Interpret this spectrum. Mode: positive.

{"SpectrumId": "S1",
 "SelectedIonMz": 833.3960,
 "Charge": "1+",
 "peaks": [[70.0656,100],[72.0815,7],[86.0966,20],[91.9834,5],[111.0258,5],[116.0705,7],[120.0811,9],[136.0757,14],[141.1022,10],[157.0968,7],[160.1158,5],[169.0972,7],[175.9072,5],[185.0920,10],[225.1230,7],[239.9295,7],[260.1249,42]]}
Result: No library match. No formula scored well. Small ions: 169.0972 C8H13N2O2+, 141.1022 C7H13N2O+, 136.0757 C8H10NO+, 120.0811 C8H10N+, 116.0705 C5H10NO2+, 86.0966 C5H12N+, 70.0656 C4H8N+. Commonly read as 86.0966 (leucine or isoleucine immonium), 70.0656 (proline immonium), though other structures fit. Observed at 5.2 min.

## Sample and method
Source: Bacteroides thetaiotaomicron
Mass spectrometer: Q Exactive
Study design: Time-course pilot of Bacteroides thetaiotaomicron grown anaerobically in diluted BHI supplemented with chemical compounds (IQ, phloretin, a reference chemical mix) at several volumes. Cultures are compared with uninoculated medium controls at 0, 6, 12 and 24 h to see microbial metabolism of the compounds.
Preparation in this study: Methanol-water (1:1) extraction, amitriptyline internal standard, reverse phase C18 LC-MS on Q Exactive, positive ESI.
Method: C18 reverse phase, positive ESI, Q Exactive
Material: culture supernatant
Time: 12 h
Medium: diluted BHI
Strain: VPI-5482
Extract: methanol-water (1:1)
Treatment: IQ
Dose: 100 uL
Setting: anaerobic
Data set: Bacteroides thetaiotaomicron
